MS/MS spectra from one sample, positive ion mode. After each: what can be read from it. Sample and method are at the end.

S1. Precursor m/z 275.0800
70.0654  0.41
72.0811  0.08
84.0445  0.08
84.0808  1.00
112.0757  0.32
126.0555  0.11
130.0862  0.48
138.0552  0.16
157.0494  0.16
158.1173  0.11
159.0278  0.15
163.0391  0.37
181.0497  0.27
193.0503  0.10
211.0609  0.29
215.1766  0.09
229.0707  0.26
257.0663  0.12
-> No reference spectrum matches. Formula candidates: C10H16N2O5P+, score 0.45. Low-mass fragments fit 138.0552 C7H8NO2+, 130.0862 C6H12NO2+, 126.0555 C6H8NO2+, 112.0757 C6H10NO+, 84.0808 C5H10N+, 84.0445 C4H6NO+, 72.0811 C4H10N+, 70.0654 C4H8N+. Often a marker: 84.0808 (lysine or pipecolate immonium), 70.0654 (proline immonium); isomers are possible. Retention time: 0.5 min.

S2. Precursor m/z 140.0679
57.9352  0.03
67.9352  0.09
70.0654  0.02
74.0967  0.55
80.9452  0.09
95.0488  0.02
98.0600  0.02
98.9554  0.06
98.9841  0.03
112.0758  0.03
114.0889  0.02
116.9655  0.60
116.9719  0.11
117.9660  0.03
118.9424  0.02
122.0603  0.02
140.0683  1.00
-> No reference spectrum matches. Formula: undetermined. Retention time: 0.6 min.

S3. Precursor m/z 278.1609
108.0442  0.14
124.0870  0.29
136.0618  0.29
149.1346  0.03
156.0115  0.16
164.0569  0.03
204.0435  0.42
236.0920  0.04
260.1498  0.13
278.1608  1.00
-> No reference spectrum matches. Formula: undetermined. Precursor loses H2O to 260.1498. Low-mass fragments fit 164.0569 C6H6N5O+, 136.0618 C5H6N5+, 124.0870 C6H10N3+. Often a marker: 136.0618 (protonated adenine); isomers are possible. Retention time: 2.3 min.

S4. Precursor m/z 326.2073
96.9845  0.06
114.0664  0.23 C4H8N3O+
308.1963  0.57 C16H26N3O3+ (H2O lost)
326.2068  1.00 precursor
-> Best ion formula, uncertain: C16H28N3O4+. Estimated probability 0.84. Retention time: 3.1 min.

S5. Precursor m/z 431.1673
71.0495  0.05 C4H7O+
97.0904  0.04
219.0630  0.07 C10H12NaO4+
234.0866  0.99 C11H15NaO4+•
380.8869  0.05
431.1657  1.00 precursor
-> Best ion formula, uncertain: C21H28NaO8+. Estimated probability 0.66. Retention time: 3.3 min.

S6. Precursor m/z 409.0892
50.0117  0.05
59.9941  0.06
65.0679  0.06
91.9099  0.07
105.8506  0.07
229.0099  0.54 C10H6NaO5+
235.9842  0.08
409.0902  1.00 precursor
-> Best ion formula, uncertain: C20H18NaO8+. Estimated probability 0.55. Retention time: 3.9 min.
Chance of each structure for C20H18O8 [M+Na]+: Cleomiscosin A, COc1cc(C2Oc3c(OC)cc4ccc(=O)oc4c3OC2CO)ccc1O (0.22); Cleomiscosin B, COc1cc(C2Oc3c(c(OC)cc4ccc(=O)oc34)OC2CO)ccc1O (0.03); not listed (0.75)

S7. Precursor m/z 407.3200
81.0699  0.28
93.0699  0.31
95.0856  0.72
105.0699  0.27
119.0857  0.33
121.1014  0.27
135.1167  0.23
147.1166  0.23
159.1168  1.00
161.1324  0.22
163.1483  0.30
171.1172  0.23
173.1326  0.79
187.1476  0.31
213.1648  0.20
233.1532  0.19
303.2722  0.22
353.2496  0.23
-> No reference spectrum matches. Formula: undetermined. Low-mass fragments fit 173.1326 C13H17+, 171.1172 C13H15+, 163.1483 C12H19+, 161.1324 C12H17+, 159.1168 C12H15+, 147.1166 C11H15+, 135.1167 C10H15+, 121.1014 C9H13+, 119.0857 C9H11+, 105.0699 C8H9+, 95.0856 C7H11+, 93.0699 C7H9+, 81.0699 C6H9+. Retention time: 4.9 min.

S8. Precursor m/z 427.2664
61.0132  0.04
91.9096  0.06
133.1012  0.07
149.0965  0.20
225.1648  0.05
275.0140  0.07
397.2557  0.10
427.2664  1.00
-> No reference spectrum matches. Formula candidates: C21H40NaO7+, score 0.29. Precursor loses CH2O to 397.2557. Low-mass fragments fit 149.0965 C10H13O+, 133.1012 C10H13+. Retention time: 5.2 min.

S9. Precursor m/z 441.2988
60.0812  0.12
81.0700  0.05 C6H9+
83.0856  0.11 C6H11+
85.0285  1.00 C4H5O2+
93.0700  0.07 C7H9+
95.0856  0.24 C7H11+
109.1011  0.09 C8H13+
121.1014  0.06 C9H13+
135.1174  0.05 C10H15+
147.1160  0.06 C11H15+
149.1326  0.20 C11H17+
161.1329  0.18 C12H17+
163.1483  0.08 C12H19+
175.1482  0.20 C13H19+
189.1635  0.08 C14H21+
277.9830  0.05
420.2311  0.06
441.2953  0.29 precursor
-> C28H41O4+; most likely C28H40O4 as [M+H]+. No structure assigned. A better scan would help confirm this. Estimated probability 0.78. Retention time: 5.3 min.

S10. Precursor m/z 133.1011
57.0491  0.02
66.8864  0.03
71.9512  0.03
72.9378  0.03
91.0543  0.18 C7H7+ (C3H6 lost)
92.9001  0.05
98.0079  0.03
101.0989  0.03
105.0700  0.58 C8H9+ (C2H4 lost)
106.0732  0.03
115.9640  0.03
123.9640  0.03
131.0854  0.04
133.1012  1.00 precursor
-> C10H13+; most likely C10H14O as [M+H-H2O]+. No structure assigned. A better scan would help confirm this. Estimated probability 0.74. Retention time: 5.4 min.
Chance of each structure for C10H14O [M+H-H2O]+: Perillaldehyde, C=C(C)C1CC=C(C=O)CC1 (0.07); p-Cymen-8-ol, Cc1ccc(C(C)(C)O)cc1 (0.04); not listed (0.89)

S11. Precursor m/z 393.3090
116.8861  0.05
126.0526  0.74 C4H9NNaO2+
165.9329  0.05
187.1097  0.06
268.2641  0.38 C17H34NO+
290.2457  0.46 C17H33NNaO+
335.3040  0.70 C19H40N2NaO+ (C2H2O2 lost)
393.3086  1.00 precursor
-> Likely Myristamidopropyl betaine, CCCCCCCCCCCCCC(=O)NCCC[N+](C)(C)CC(=O)[O-] or a close isomer (C21H42N2O3, [M+Na]+). Likely class: Carboxylic acids and derivatives. Estimated probability 0.74. Retention time: 5.5 min.
Chance of each structure for C21H42N2O3 [M+Na]+: Myristamidopropyl betaine, CCCCCCCCCCCCCC(=O)NCCC[N+](C)(C)CC(=O)[O-] (0.74); not listed (0.26)

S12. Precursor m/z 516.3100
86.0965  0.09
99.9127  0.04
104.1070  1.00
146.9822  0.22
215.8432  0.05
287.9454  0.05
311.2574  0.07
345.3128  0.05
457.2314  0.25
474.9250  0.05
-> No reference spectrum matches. Formula: undetermined. Low-mass fragments fit 104.1070 C5H14NO+, 86.0965 C5H12N+. Often a marker: 104.1070 (choline); isomers are possible. Retention time: 5.8 min.

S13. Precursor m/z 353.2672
55.0547  0.06 C4H7+
57.0705  0.05 C4H9+
69.0337  0.20 C4H5O+
81.0700  0.07 C6H9+
83.0854  0.07 C6H11+
93.0697  0.08 C7H9+
95.0855  0.19 C7H11+
104.0970  0.04
107.0855  0.19 C8H11+
135.1168  0.16 C10H15+
199.1782  0.06
227.9276  0.04
237.2211  0.10 C16H29O+
302.3252  0.05
353.2673  1.00 precursor
-> Best ion formula, uncertain: C21H37O4+. Estimated probability 0.63. Retention time: 6.7 min.

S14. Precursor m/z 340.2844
55.0546  0.04 C4H7+
60.0448  0.27 C2H6NO+
69.0701  0.18 C5H9+
81.0701  0.12 C6H9+
83.0856  0.17 C6H11+
95.0856  0.13 C7H11+
97.1014  0.09 C7H13+
109.1012  0.09 C8H13+
111.1169  0.03 C8H15+
121.1013  0.04 C9H13+
142.1591  0.11 C9H20N+
154.1220  0.03 C9H16NO+
161.1326  0.03 C12H17+
263.2365  0.04 C18H31O+ (C2H7NO2 lost)
280.2640  0.06 C18H34NO+ (C2H4O2 lost)
298.2726  0.26
322.2731  0.04 C20H36NO2+ (H2O lost)
340.2849  1.00 precursor
-> C20H38NO3+; most likely C20H37NO3 as [M+H]+. No structure assigned. Estimated probability 0.78. Retention time: 7.2 min.

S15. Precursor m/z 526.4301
57.0704  0.16 C4H9+
71.0858  0.13 C5H11+
85.1012  0.09 C6H13+
89.0597  1.00
117.1353  0.07
133.0856  0.40
135.9834  0.07
174.9471  0.07
177.1121  0.07
183.8316  0.07
309.7588  0.07
-> Tentatively CCCCCCCCCCCCCOCCOCCOCCOCCOCCOCCOCCO or a related isomer (C27H56O8, [M+NH4]+). Likely class: Organooxygen compounds. Estimated probability 0.68. Retention time: 7.4 min.
Chance of each structure for C27H56O8 [M+NH4]+: CCCCCCCCCCCCCOCCOCCOCCOCCOCCOCCOCCO (0.68); CC(C)CCCCCCCCCCOCCOCCOCCOCCOCCOCCOCCO (0.04); not listed (0.28)

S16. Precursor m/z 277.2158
67.0546  0.12 C5H7+
79.0544  0.14 C6H7+
81.0701  0.27 C6H9+
91.0543  0.09 C7H7+
93.0700  0.30 C7H9+
95.0858  0.11 C7H11+
105.0698  0.11 C8H9+
107.0855  0.27 C8H11+
109.1014  0.07 C8H13+
119.0856  0.10 C9H11+
121.1012  0.08 C9H13+
133.1013  0.11 C10H13+
135.1167  0.26 C10H15+
147.1168  0.10 C11H15+
149.1328  0.10 C11H17+
151.1120  0.09 C10H15O+
165.1284  0.09 C11H17O+
277.2172  1.00 precursor
-> Likely the lipid FA 18:3;O (C18H30O3, [M+H-H2O]+). Estimated probability 0.71. Retention time: 7.6 min.

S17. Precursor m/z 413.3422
58.9437  0.06
69.0702  0.09 C5H9+
83.0856  0.09 C6H11+
109.1015  0.09 C8H13+
116.1568  0.06
151.0756  1.00 C9H11O2+
165.0909  0.34 C10H13O2+
166.1805  0.07
189.0915  0.11 C12H13O2+
191.1072  0.41 C12H15O2+
200.9711  0.08
205.1221  0.26 C13H17O2+
225.0600  0.07
326.1456  0.08
391.2578  0.08
392.8233  0.08
413.3409  0.42 precursor
-> Tentatively CC(C)=CCCC(C)CCCC(C)=CCCC1(C)CCc2cc(O)c(C)c(C)c2O1 or a related isomer (C28H44O2, [M+H]+). Estimated probability 0.51. Retention time: 7.7 min.
Chance of each structure for C28H44O2 [M+H]+: CC(C)=CCCC(C)CCCC(C)=CCCC1(C)CCc2cc(O)c(C)c(C)c2O1 (0.37); CC(=CCCC1(C)CCc2c(C)c(O)cc(C)c2O1)CCC=C(C)CCCC(C)C (0.19); C=CC(C(C)CCC=C(C)CCCC(C)C)C1(C)CCc2c(C)c(O)cc(C)c2O1 (0.05); not listed (0.39)

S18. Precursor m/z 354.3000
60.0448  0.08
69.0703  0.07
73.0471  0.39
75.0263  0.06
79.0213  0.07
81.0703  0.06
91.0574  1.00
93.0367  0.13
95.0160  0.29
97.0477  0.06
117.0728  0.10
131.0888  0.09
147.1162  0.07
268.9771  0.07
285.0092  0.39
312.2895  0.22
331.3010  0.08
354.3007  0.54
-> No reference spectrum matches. Formula: undetermined. Precursor loses C2H2O to 312.2895. Low-mass fragments fit 147.1162 C11H15+, 81.0703 C6H9+, 69.0703 C5H9+, 60.0448 C2H6NO+. Retention time: 8.3 min.

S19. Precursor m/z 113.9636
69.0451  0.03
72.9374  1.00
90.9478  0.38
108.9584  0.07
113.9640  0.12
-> Probably not a sample metabolite as such: iron adduct ion, FeC2H4NO+. Estimated probability 0.97. Retention time: 8.9 min.

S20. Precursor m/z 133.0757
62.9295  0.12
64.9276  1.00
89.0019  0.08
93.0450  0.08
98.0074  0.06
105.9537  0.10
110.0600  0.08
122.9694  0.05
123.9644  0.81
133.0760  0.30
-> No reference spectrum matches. Formula: undetermined. Low-mass fragments fit 93.0450 C5H5N2+. Retention time: 11.8 min.

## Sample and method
Sample origin: Mus musculus
Mass spectrometer: Q Exactive
Study design: Male C57BL/6N mice were immunized with heat-killed Mycobacterium vaccae or vehicle, then kept under normal light:dark cycles or chronic disruption of rhythms, with some exposed to social defeat. Fecal metabolomes were profiled by LC-MS/MS on days -1, 48 and 62 to test effects of immunization and rhythm disruption.
Run details: time: day 62; setting: normal light:dark cycle; latitude and longitude as deposited: 40.10 N, 107.25 W; method: C18 reverse phase, positive mode, Q Exactive; material: feces; strain: C57BL/6N; treatment: vehicle (borate-buffered saline); social defeat: SHC
Title: ONR Primary - Stool
Tags: GNPS, stool, sleep, metabolomics
